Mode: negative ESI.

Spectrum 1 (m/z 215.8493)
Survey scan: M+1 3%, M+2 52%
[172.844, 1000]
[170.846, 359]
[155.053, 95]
Reads as inorganic or metal-containing ion. A better scan would help confirm this. Estimated probability 0.78. RT = 40 s

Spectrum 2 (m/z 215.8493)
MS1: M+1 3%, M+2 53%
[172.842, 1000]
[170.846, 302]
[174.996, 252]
Reads as inorganic or metal-containing ion. Estimated probability 0.80. RT = 41 s

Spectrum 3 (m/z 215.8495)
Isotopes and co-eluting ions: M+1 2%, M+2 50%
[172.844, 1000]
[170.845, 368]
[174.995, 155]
Reads as inorganic or metal-containing ion. Estimated probability 0.80. RT = 43 s

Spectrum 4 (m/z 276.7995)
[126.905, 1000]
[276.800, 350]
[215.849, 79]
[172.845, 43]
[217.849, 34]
Reads as inorganic or metal-containing ion. A better scan would help confirm this. Estimated probability 0.78. RT = 43 s

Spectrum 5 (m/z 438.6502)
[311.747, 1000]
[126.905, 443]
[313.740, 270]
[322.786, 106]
Reads as inorganic or metal-containing ion. A better scan would help confirm this. Estimated probability 0.78. RT = 44 s

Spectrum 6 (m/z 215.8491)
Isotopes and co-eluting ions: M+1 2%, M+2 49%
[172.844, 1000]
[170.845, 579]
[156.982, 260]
Reads as inorganic or metal-containing ion. A better scan would help confirm this. Estimated probability 0.78. RT = 44 s

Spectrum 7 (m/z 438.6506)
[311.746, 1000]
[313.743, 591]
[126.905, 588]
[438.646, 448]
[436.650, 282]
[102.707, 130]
Reads as inorganic or metal-containing ion. A better scan would help confirm this. Estimated probability 0.77. RT = 45 s

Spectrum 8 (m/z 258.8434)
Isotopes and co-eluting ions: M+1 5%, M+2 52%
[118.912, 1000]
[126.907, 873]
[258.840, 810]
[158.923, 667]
Reads as inorganic or metal-containing ion. A better scan would help confirm this. Estimated probability 0.78. RT = 47 s

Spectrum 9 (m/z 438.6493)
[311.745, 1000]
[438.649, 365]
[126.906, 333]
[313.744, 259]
Reads as inorganic or metal-containing ion. A better scan would help confirm this. Estimated probability 0.78. RT = 47 s

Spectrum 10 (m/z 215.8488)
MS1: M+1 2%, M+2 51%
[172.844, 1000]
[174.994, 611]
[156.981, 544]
Reads as inorganic or metal-containing ion. A better scan would help confirm this. Estimated probability 0.78. RT = 47 s

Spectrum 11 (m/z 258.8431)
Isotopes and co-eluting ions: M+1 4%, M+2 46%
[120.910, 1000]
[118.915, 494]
Reads as inorganic or metal-containing ion. A better scan would help confirm this. Estimated probability 0.78. RT = 48 s

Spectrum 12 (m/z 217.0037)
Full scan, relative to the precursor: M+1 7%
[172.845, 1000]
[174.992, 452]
Reads as inorganic or metal-containing ion. A better scan would help confirm this. Estimated probability 0.78. RT = 48 s

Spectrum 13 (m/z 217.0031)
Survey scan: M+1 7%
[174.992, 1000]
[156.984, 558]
Reads as inorganic or metal-containing ion. A better scan would help confirm this. Estimated probability 0.78. RT = 50 s

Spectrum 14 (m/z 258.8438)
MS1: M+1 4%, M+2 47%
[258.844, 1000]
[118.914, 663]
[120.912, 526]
Reads as inorganic or metal-containing ion. A better scan would help confirm this. Estimated probability 0.78. RT = 51 s

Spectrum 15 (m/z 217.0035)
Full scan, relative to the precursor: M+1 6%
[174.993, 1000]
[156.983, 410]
Reads as inorganic or metal-containing ion. A better scan would help confirm this. Estimated probability 0.78. RT = 52 s

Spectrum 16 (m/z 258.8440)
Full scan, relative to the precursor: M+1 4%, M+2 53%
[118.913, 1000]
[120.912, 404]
Reads as inorganic or metal-containing ion. A better scan would help confirm this. Estimated probability 0.78. RT = 53 s

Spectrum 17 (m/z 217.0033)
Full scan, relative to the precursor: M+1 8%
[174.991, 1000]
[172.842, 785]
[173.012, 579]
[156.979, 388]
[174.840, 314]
Reads as inorganic or metal-containing ion. A better scan would help confirm this. Estimated probability 0.78. RT = 55 s

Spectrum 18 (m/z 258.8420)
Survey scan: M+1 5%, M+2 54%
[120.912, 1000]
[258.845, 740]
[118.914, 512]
Reads as inorganic or metal-containing ion. A better scan would help confirm this. Estimated probability 0.78. RT = 56 s

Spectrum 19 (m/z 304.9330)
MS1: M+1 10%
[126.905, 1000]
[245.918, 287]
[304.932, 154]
Reads as inorganic or metal-containing ion. Estimated probability 0.80. RT = 278 s

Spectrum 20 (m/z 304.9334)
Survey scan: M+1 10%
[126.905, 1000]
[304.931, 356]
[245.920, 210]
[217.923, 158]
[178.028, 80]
Reads as inorganic or metal-containing ion. Estimated probability 0.80. RT = 284 s

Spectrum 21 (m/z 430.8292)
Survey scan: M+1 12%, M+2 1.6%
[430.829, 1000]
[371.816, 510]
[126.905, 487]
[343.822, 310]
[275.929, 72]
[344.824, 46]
Reads as inorganic or metal-containing ion. Estimated probability 0.80. RT = 297 s

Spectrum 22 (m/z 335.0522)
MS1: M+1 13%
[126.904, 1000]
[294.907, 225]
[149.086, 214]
Reads as inorganic or metal-containing ion. A better scan would help confirm this. Estimated probability 0.78. RT = 310 s

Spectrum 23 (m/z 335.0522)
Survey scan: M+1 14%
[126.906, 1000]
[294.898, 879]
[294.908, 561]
Ion formula probably C14H11N2O8-. Much of the strong signal is not assigned to this ion. RT = 311 s

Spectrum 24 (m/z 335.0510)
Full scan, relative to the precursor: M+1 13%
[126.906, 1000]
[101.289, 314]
Reads as inorganic or metal-containing ion. A better scan would help confirm this. Estimated probability 0.77. RT = 312 s

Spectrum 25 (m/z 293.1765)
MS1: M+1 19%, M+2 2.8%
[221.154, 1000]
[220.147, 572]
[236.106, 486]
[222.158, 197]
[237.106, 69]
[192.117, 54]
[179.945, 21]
[M-H]- of C17H26O4; a weak lead is CC(C)(C)C1=CC(O)(CCC(=O)O)C=C(C(C)(C)C)C1=O or something close to it. Estimated probability 0.51. RT = 329 s.
Possible structures for C17H26O4 [M-H]- (probability): CC(C)(C)C1=CC(O)(CCC(=O)O)C=C(C(C)(C)C)C1=O (44%) | 2-(3,5-ditert-butyl-4-hydroxyphenoxy)propanoic acid, CC(Oc1cc(C(C)(C)C)c(O)c(C(C)(C)C)c1)C(=O)O (10%) | not listed (46%)

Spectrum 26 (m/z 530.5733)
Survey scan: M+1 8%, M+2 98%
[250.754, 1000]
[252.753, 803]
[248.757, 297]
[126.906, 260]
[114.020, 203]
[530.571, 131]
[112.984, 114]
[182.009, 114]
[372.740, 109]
Reads as inorganic or metal-containing ion. Estimated probability 0.80. RT = 343 s

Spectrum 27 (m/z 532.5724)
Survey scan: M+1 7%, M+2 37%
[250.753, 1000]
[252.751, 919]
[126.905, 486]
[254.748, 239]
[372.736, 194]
Reads as inorganic or metal-containing ion. Estimated probability 0.80. RT = 344 s

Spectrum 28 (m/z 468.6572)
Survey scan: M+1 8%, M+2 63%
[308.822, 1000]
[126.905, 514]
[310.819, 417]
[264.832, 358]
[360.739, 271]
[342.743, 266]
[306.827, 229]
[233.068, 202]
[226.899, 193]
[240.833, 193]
Reads as inorganic or metal-containing ion. Estimated probability 0.80. RT = 348 s

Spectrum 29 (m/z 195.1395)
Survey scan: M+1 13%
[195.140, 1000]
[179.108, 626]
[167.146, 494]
Ion formula C12H19O2-; adduct and structure open. A better scan would help confirm this. Estimated probability 0.93. RT = 363 s

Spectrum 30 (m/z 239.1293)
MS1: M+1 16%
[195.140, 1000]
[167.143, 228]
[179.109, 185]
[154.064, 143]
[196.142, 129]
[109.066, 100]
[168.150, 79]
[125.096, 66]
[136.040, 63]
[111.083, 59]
Ion formula C13H19O4-; adduct and structure open. A better scan would help confirm this. Estimated probability 0.96. RT = 363 s

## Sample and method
Sample origin: Asparagopsis taxiformis
Instrument: Bruker timsTOF
Sampling year: 2022
Time: Summer
Material: gametophyte thalli
Sample metadata: site: Bat galim; chromatography: Reversed phase; Phenomenex Kinetex C18 (50 x 2.1mm,1.7um)
Project: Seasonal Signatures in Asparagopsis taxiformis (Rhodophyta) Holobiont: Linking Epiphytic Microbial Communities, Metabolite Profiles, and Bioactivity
